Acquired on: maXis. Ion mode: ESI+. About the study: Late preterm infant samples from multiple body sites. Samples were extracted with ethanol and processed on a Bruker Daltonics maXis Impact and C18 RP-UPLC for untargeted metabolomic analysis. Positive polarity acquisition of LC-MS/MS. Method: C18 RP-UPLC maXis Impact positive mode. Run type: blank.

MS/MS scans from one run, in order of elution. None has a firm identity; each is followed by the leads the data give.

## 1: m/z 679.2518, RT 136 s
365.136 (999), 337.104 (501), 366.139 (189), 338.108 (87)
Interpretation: Tentative formulas, best first: C40H39O10+ (score 0.18, explains 100%).

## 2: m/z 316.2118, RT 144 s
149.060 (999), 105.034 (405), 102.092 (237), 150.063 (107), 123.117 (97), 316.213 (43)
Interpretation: Likely formula C16H29NO5 ([M+H]+, ion C16H30NO5+). This scan alone may not settle the call. (p = 0.82).
Structure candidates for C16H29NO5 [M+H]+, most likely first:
COC(=O)CCC(=O)OCCN1C(C)(C)CC(O)CC1(C)C: 0.09
CC1(C)CC(OC(=O)CCCC(=O)O)CC(C)(C)N1CCO (in silico): 0.03
other: 0.88
Peak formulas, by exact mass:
102.092 C5H12NO+
105.034 C7H5O+
123.117 C9H15+
149.060 C9H9O2+
316.213 precursor

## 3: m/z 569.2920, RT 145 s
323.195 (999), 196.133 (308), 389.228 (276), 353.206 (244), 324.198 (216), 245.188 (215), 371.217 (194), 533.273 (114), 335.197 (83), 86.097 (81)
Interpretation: Precursor loses 2 H2O to 533.273, C6H12O6 to 389.228, C12H20O10 to 245.188. By mass alone: 86.097 C5H12N+. Tentative formulas, best first: C28H45N2O8S+ (score 0.16, explains 100%).

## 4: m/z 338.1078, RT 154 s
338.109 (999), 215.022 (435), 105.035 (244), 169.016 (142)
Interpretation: Tentative composition C18H18NaO5+. The selected precursor is its M+1 isotope peak.

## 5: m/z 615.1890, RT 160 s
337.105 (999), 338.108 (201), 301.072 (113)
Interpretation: Not annotated.

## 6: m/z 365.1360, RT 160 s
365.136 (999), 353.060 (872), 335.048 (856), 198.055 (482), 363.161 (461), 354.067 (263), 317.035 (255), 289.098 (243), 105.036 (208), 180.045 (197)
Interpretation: Tentative composition C20H22NaO5+. Another ion of the same compound would help confirm this. Some main peaks are unassigned, so the spectrum may be mixed.

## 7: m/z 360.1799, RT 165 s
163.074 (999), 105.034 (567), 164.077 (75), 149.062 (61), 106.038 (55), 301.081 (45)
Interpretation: Tentatively Di(propylene glycol) dibenzoate, CC(COCC(C)OC(=O)c1ccccc1)OC(=O)c1ccccc1 (C20H22O5, [M+NH4]+). Class: Benzene and substituted derivatives. (p = 0.63).
Structure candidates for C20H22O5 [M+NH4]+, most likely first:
Di(propylene glycol) dibenzoate, CC(COCC(C)OC(=O)c1ccccc1)OC(=O)c1ccccc1: 0.63
2-(2-benzoyloxypropoxy)propyl benzoate, CC(COC(=O)c1ccccc1)OCC(C)OC(=O)c1ccccc1: 0.14
2-(1-benzoyloxypropan-2-yloxy)propyl benzoate, CC(COC(=O)c1ccccc1)OC(C)COC(=O)c1ccccc1: 0.06
3-(3-benzoyloxypropoxy)propyl benzoate, O=C(OCCCOCCCOC(=O)c1ccccc1)c1ccccc1: 0.04
other: 0.13
Peak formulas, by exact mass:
105.034 C7H5O+
149.062 C9H9O2+
163.074 C10H11O2+

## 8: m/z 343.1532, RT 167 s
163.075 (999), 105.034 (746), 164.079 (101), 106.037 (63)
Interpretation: Tentatively Di(propylene glycol) dibenzoate, CC(COCC(C)OC(=O)c1ccccc1)OC(=O)c1ccccc1 (C20H22O5, [M+H]+). Class: Benzene and substituted derivatives. (p = 0.61).
Structure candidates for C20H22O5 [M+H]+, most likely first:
Di(propylene glycol) dibenzoate, CC(COCC(C)OC(=O)c1ccccc1)OC(=O)c1ccccc1: 0.61
2-(2-benzoyloxypropoxy)propyl benzoate, CC(COC(=O)c1ccccc1)OCC(C)OC(=O)c1ccccc1: 0.11
3-(3-benzoyloxypropoxy)propyl benzoate, O=C(OCCCOCCCOC(=O)c1ccccc1)c1ccccc1: 0.10
2-(1-benzoyloxypropan-2-yloxy)propyl benzoate, CC(COC(=O)c1ccccc1)OC(C)COC(=O)c1ccccc1: 0.09
other: 0.09
Peak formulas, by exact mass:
105.034 C7H5O+
163.075 C10H11O2+

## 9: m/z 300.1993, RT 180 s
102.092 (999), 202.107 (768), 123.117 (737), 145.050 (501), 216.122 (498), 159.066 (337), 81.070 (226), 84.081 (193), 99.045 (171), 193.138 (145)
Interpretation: Reads as magnesium adduct ion (MgC12H31NO4Na+). (p = 0.56)

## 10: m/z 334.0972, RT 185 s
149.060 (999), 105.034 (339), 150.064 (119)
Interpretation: Unknown.

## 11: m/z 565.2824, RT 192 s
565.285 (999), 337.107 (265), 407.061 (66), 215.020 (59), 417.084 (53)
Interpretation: Ion formula C24H46NaO13+; adduct and structure open. Another ion of the same compound would help confirm this.

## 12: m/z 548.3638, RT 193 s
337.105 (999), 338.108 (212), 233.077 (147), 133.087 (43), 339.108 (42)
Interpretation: Tentative composition C24H54NO12+. This scan alone may not settle the call. Some main peaks are unassigned, so the spectrum may be mixed.

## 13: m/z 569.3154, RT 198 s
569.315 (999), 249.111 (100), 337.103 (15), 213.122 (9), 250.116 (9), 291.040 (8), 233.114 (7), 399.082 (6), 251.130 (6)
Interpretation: Likely dodecaethylene glycol, OCCOCCOCCOCCOCCOCCOCCOCCOCCOCCOCCOCCO (C24H50O13, [M+Na]+). Another ion of the same compound would help confirm this. (p = 0.76).
Peak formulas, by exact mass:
251.130 C14H19O4+
569.315 precursor

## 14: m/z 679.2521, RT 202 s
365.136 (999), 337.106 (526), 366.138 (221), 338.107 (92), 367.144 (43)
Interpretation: Tentative composition C38H40NaO10+. Another ion of the same compound would help confirm this. (p = 0.84)

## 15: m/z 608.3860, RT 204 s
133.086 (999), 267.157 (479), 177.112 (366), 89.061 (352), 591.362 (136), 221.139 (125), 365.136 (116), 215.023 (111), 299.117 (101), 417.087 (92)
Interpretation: Tentatively HO-PEG13-OH, OCCOCCOCCOCCOCCOCCOCCOCCOCCOCCOCCOCCOCCO (C26H54O14, [M+NH4]+). Class: Organooxygen compounds. (p = 0.69).
Structure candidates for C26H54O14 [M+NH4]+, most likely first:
HO-PEG13-OH, OCCOCCOCCOCCOCCOCCOCCOCCOCCOCCOCCOCCOCCO: 0.69
other: 0.31
Peak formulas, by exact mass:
89.061 C4H9O2+
133.086 C6H13O3+
177.112 C8H17O4+
221.139 C10H21O5+
267.157 C15H23O4+
591.362 C26H55O14+ loss of NH3

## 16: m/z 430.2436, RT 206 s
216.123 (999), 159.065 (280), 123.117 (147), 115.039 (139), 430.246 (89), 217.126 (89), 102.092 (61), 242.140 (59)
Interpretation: Likely COC(=O)CCC(=O)OCCN1C(C)(C)CC(OC(=O)CCC(=O)OC)CC1(C)C (C21H35NO8, [M+H]+). Class: Carboxylic acids and derivatives. (p = 0.78).
Structure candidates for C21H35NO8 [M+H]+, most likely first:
COC(=O)CCC(=O)OCCN1C(C)(C)CC(OC(=O)CCC(=O)OC)CC1(C)C: 0.78
other: 0.22
Peak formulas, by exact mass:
102.092 C5H12NO+
115.039 C5H7O3+ (piece *C(=O)CCC(=O)OC)
123.117 C9H15+
159.065 C7H11O4+ (piece *CCOC(=O)CCC(=O)OC)
216.123 C10H18NO4+
242.140 C12H20NO4+
430.246 precursor

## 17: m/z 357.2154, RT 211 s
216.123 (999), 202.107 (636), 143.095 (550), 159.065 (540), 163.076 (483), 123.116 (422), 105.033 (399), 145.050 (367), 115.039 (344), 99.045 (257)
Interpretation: Reads as magnesium adduct ion (MgC17H34N2O2Cl+). (p = 0.51)

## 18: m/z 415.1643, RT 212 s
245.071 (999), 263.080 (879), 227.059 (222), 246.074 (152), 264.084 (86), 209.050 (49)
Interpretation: Tentative composition C19H27O10+. May be an in-source fragment. Some main peaks are unassigned, so the spectrum may be mixed.

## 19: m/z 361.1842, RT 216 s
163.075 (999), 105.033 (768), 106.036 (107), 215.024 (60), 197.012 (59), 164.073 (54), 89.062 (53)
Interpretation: Tentative composition C20H26NO5+. The selected precursor is its M+1 isotope peak. (p = 0.85)

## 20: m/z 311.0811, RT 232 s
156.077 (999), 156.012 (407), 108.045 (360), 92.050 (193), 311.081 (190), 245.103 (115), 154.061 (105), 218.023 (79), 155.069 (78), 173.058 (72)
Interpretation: Likely Sulfadimethoxine, COc1cc(NS(=O)(=O)c2ccc(N)cc2)nc(OC)n1 (C12H14N4O4S, [M+H]+). Class: Benzene and substituted derivatives. (p = 0.79).
Structure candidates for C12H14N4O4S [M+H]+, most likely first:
Sulfadimethoxine, COc1cc(NS(=O)(=O)c2ccc(N)cc2)nc(OC)n1: 0.79
sulphamoprine, COc1cc(OC)nc(NS(=O)(=O)c2ccc(N)cc2)n1: 0.09
Sulfadoxine, COc1ncnc(NS(=O)(=O)c2ccc(N)cc2)c1OC: 0.05
other: 0.07
Peak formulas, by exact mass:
92.050 C6H6N+ (piece *c1ccc(N)cc1)
108.045 C6H6NO+
154.061 C6H8N3O2+ (piece *Nc1cc(OC)nc(OC)n1)
156.012 C6H6NO2S+ (piece *S(=O)(=O)c1ccc(N)cc1)
156.077 C6H10N3O2+ (piece *Nc1cc(OC)nc(OC)n1)
218.023 C6H8N3O4S+ (piece *S(=O)(=O)Nc1cc(OC)nc(OC)n1)
245.103 C12H13N4O2+ loss of H2O2S
311.081 precursor

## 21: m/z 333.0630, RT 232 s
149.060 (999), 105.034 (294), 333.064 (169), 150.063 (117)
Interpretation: Likely Sulfadimethoxine, COc1cc(NS(=O)(=O)c2ccc(N)cc2)nc(OC)n1 (C12H14N4O4S, [M+Na]+). Class: Benzene and substituted derivatives. Another ion of the same compound would help confirm this. (p = 0.74).
Peak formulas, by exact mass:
105.034 C7H5O+
149.060 C9H9O2+
333.064 precursor

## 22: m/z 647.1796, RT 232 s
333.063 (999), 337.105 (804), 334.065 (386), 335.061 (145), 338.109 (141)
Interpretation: Tentative formulas, best first: C27H35O18+ (score 0.31, explains 97%); C34H31O13+ (score 0.12, explains 97%).

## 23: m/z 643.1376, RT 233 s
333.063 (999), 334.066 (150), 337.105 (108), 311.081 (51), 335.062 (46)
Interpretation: Tentative composition C24H28N8NaO8S2+. (p = 0.79)

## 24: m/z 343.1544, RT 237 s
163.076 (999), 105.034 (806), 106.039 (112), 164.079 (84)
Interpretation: Tentatively Di(propylene glycol) dibenzoate, CC(COCC(C)OC(=O)c1ccccc1)OC(=O)c1ccccc1 (C20H22O5, [M+H]+). Class: Benzene and substituted derivatives. (p = 0.61).
Structure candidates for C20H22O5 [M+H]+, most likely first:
Di(propylene glycol) dibenzoate, CC(COCC(C)OC(=O)c1ccccc1)OC(=O)c1ccccc1: 0.61
2-(2-benzoyloxypropoxy)propyl benzoate, CC(COC(=O)c1ccccc1)OCC(C)OC(=O)c1ccccc1: 0.11
3-(3-benzoyloxypropoxy)propyl benzoate, O=C(OCCCOCCCOC(=O)c1ccccc1)c1ccccc1: 0.10
2-(1-benzoyloxypropan-2-yloxy)propyl benzoate, CC(COC(=O)c1ccccc1)OC(C)COC(=O)c1ccccc1: 0.09
other: 0.09
Peak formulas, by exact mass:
105.034 C7H5O+
163.076 C10H11O2+

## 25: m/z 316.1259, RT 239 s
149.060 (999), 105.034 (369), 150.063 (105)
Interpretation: Likely Diethylene glycol dibenzoate, O=C(OCCOCCOC(=O)c1ccccc1)c1ccccc1 (C18H18O5, [M+H]+). The selected precursor is its M+1 isotope peak. (p = 0.75)

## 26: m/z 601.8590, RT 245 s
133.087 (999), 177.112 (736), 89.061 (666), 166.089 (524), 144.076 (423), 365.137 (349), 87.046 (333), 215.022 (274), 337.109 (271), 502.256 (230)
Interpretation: By mass alone: 89.061 C4H9O2+, 87.046 C4H7O2+.

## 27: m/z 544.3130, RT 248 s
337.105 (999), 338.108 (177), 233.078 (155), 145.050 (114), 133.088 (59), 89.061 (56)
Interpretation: Tentative composition C27H46NO10+. Another ion of the same compound would help confirm this. Some main peaks are unassigned, so the spectrum may be mixed.

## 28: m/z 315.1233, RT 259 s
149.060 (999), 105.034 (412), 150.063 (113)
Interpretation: Tentatively Diethylene glycol dibenzoate, O=C(OCCOCCOC(=O)c1ccccc1)c1ccccc1 (C18H18O5, [M+H]+). (p = 0.56).
Structure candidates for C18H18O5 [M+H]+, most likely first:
Diethylene glycol dibenzoate, O=C(OCCOCCOC(=O)c1ccccc1)c1ccccc1: 0.56
other: 0.44
Peak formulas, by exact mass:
105.034 C7H5O+
149.060 C9H9O2+

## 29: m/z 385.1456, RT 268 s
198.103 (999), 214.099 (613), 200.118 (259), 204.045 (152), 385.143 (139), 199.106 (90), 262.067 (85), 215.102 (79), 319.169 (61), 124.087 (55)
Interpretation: Likely formula C18H20N6O2S ([M+H]+, ion C18H21N6O2S+). Class: Benzene and substituted derivatives. (p = 0.97).
Structure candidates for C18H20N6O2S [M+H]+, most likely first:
Cc1cc(C)nc(Nc2ccc(S(=O)(=O)Nc3nc(C)cc(C)n3)cc2)n1 (in silico): 0.23
other: 0.77
Peak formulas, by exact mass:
124.087 C6H10N3+
200.118 C12H14N3+
319.169 C18H19N6+ loss of H2O2S
385.143 precursor

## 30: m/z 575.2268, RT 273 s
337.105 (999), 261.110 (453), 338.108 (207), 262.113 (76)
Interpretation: Tentative composition C31H36NaO9+. (p = 0.60)
